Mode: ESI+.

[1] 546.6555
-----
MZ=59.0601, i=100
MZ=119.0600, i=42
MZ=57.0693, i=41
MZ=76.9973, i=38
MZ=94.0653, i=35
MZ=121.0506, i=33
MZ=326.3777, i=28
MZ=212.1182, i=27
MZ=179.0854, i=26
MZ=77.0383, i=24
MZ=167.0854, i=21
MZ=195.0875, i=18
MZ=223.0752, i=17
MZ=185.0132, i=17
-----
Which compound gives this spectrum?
Small ions: 119.0600 C7H7N2+, 94.0653 C6H8N+, 77.0383 C6H5+, 59.0601 C2H7N2+. Eluted at 1265 s.

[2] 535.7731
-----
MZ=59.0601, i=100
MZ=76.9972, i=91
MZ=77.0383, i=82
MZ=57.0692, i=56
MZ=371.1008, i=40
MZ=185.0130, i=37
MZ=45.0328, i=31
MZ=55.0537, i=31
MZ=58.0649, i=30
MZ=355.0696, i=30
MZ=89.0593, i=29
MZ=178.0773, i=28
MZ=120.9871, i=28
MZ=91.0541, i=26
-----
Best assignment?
Small ions: 91.0541 C7H7+, 89.0593 C4H9O2+, 77.0383 C6H5+, 59.0601 C2H7N2+, 58.0649 C3H8N+. Eluted at 1263 s.

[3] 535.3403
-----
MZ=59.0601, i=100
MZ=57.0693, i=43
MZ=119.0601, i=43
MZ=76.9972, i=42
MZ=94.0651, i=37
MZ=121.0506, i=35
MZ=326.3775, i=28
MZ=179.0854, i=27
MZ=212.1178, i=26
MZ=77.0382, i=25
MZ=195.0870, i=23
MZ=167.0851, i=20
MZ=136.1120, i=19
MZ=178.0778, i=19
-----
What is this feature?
Small ions: 136.1120 C9H14N+, 119.0601 C7H7N2+, 94.0651 C6H8N+, 77.0382 C6H5+, 59.0601 C2H7N2+. Eluted at 1264 s.

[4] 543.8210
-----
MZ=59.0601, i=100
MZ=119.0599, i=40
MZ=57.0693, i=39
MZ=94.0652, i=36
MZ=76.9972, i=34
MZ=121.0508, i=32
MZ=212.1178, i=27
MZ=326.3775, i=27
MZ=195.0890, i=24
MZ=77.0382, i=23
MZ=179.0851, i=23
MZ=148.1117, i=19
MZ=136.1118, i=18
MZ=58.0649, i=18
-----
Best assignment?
Small ions: 136.1118 C9H14N+, 94.0652 C6H8N+, 77.0382 C6H5+, 59.0601 C2H7N2+, 58.0649 C3H8N+. Eluted at 1263 s.

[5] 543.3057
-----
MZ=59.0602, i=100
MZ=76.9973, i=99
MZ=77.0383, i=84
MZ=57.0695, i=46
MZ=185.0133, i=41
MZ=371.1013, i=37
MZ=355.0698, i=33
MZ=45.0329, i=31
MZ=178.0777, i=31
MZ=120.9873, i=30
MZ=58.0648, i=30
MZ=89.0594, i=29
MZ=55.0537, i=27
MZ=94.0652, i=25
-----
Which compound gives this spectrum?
Small ions: 94.0652 C6H8N+, 89.0594 C4H9O2+, 77.0383 C6H5+, 59.0602 C2H7N2+, 58.0648 C3H8N+, 57.0695 C4H9+. Eluted at 1266 s.

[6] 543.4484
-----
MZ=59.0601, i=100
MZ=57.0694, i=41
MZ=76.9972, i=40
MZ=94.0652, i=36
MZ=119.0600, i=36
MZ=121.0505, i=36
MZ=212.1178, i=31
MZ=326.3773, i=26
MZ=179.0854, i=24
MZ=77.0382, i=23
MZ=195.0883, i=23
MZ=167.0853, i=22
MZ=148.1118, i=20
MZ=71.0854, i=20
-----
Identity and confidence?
Small ions: 148.1118 C10H14N+, 119.0600 C7H7N2+, 94.0652 C6H8N+, 77.0382 C6H5+, 71.0854 C5H11+, 59.0601 C2H7N2+. Eluted at 1265 s.

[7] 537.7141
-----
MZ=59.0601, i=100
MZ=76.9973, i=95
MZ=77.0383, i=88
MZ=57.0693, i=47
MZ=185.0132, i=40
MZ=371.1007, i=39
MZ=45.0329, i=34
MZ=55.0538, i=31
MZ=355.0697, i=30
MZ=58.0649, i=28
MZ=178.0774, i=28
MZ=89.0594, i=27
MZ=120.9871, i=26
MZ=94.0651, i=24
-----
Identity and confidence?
Small ions: 94.0651 C6H8N+, 89.0594 C4H9O2+, 77.0383 C6H5+, 59.0601 C2H7N2+, 58.0649 C3H8N+, 55.0538 C4H7+. Eluted at 1263 s.

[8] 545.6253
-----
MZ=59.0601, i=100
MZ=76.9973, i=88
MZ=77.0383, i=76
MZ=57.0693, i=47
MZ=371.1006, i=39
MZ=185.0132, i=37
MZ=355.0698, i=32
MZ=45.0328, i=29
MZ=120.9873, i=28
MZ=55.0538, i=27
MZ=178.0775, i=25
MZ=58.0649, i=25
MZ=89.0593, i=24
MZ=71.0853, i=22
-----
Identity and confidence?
Small ions: 89.0593 C4H9O2+, 77.0383 C6H5+, 71.0853 C5H11+, 59.0601 C2H7N2+, 58.0649 C3H8N+. Eluted at 1264 s.

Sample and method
Source given for the study: Water
Study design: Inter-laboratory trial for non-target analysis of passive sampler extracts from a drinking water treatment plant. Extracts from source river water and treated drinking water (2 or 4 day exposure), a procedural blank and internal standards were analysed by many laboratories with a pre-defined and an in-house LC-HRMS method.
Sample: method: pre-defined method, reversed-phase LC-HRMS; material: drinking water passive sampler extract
Tags: Network
MassIVE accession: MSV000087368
